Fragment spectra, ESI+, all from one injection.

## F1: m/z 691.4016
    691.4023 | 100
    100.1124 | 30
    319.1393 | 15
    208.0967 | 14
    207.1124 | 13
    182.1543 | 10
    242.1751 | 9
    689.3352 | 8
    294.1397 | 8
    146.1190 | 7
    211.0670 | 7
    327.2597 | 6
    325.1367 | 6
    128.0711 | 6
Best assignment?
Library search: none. No formula scored well. Fragments with one fitting formula: 128.0711 C6H10NO2+, 100.1124 C6H14N+. Eluted at 2.9 min.

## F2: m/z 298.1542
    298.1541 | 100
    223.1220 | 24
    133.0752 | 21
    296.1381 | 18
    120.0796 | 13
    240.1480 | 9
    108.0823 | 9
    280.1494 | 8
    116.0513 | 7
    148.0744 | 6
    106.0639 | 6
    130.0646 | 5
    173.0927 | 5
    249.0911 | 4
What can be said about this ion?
Likely formula C17H19N3O2 ([M+H]+, ion C17H20N3O2+). Eluted at 2.7 min.

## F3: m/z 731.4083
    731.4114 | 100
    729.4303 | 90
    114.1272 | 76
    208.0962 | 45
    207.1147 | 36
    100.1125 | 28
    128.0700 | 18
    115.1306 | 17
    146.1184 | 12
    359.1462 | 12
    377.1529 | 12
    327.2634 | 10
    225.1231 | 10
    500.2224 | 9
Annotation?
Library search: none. No formula scored well. Fragments with one fitting formula: 146.1184 C7H16NO2+, 114.1272 C7H16N+, 100.1125 C6H14N+. Eluted at 2.8 min.

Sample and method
Organism: Cyanobacteria
Acquired on: maXis
Study: Cyanobacteria Plate 32 33 34
Repository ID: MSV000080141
